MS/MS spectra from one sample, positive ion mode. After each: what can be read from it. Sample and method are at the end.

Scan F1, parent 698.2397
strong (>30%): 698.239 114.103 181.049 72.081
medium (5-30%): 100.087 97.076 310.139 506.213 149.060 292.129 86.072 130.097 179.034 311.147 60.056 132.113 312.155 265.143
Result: By mass alone: 132.113 C5H14N3O+, 130.097 C5H12N3O+, 114.103 C5H12N3+, 100.087 C4H10N3+, 97.076 C5H9N2+, 86.072 C3H8N3+. Collision energy 27.5.

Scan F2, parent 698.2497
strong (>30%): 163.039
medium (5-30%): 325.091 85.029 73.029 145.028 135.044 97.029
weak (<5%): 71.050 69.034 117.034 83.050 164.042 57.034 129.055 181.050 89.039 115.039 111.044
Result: Ranked ion formulas (unconfirmed): C28H44NO19+ (score 0.88, explains 79%). If C28H44NO19+: peaks explained: 325.091 C15H17O8+, 163.039 C9H7O3+, 145.028 C9H5O2+, 135.044 C8H7O2+, 97.029 C5H5O2+, 85.029 C4H5O2+, 73.029 C3H5O2+. Collision energy 27.5.

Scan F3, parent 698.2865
strong (>30%): 69.034 [C4H5O+] 189.076 [C8H13O5+] 129.055 [C6H9O3+] 111.044 [C6H7O2+] 83.050 [C5H7O+]
medium (5-30%): 85.029 [C4H5O2+] 151.075 [C9H11O2+] 261.112 [C15H17O4+] 179.070 [C10H11O3+] 71.050 [C4H7O+] 312.155
weak (<5%): 339.144 [C17H23O7+] 181.049 [C9H9O4+] 171.065 55.055 147.065 87.045 181.086
Result: Likely formula C29H44O18 ([M+NH4]+, ion C29H48NO18+). Confidence 0.83. Collision energy 27.5.

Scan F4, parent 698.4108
strong (>30%): 483.310 173.133 [C13H17+] 159.117 [C12H15+] 107.086 [C8H11+] 145.101 [C11H13+] 105.070 [C8H9+] 119.086 [C9H11+] 133.101 [C10H13+] 437.304 199.148 [C15H19+] 465.300 85.029 [C4H5O2+] 95.086 [C7H11+] 81.071 [C6H9+] 93.070 [C7H9+] 121.101 [C9H13+] 187.148 [C14H19+] 171.117 [C13H15+]
Result: Likely formula C36H56O12 ([M+NH4]+, ion C36H60NO12+). Likely class: Prenol lipids. Confidence 1.00. Collision energy 27.5.

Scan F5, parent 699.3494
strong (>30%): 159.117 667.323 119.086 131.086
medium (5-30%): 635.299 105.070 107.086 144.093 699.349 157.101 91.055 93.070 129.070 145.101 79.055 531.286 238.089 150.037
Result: Precursor loses CH4O to 667.323. By mass alone: 159.117 C12H15+, 157.101 C12H13+, 145.101 C11H13+, 131.086 C10H11+, 129.070 C10H9+, 119.086 C9H11+, 107.086 C8H11+, 105.070 C8H9+, 93.070 C7H9+. Collision energy 27.5.

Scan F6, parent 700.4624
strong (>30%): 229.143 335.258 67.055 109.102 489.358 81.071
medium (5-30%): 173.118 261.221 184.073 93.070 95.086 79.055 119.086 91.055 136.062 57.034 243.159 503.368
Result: By mass alone: 173.118 C9H17O3+, 136.062 C5H6N5+, 119.086 C9H11+, 109.102 C8H13+, 95.086 C7H11+, 93.070 C7H9+, 91.055 C7H7+, 79.055 C6H7+. Collision energy 27.5.

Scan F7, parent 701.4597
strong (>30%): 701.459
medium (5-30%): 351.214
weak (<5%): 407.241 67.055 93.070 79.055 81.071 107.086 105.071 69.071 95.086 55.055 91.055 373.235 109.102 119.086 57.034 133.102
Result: By mass alone: 133.102 C10H13+, 119.086 C9H11+, 109.102 C8H13+, 105.071 C8H9+, 95.086 C7H11+, 93.070 C7H9+, 81.071 C6H9+. Collision energy 27.5.

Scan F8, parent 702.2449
strong (>30%): 181.049 [C9H9O4+] 343.102 [C15H19O9+]
medium (5-30%): 85.029 [C4H5O2+]
weak (<5%): 171.065 [C8H11O4+] 97.029 153.055 69.034 182.053 65.039 140.047 127.039 110.036 344.106 55.019 95.049
Result: Likely formula C27H40O20 ([M+NH4]+, ion C27H44NO20+). Confidence 0.74. Collision energy 27.5.

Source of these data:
Source given for the study: Leonurus japonicus
Mass spectrometer: Q Exactive
Dataset: Reference metabolome of Leonurus japonicus, several tissues, redundant spectra removed
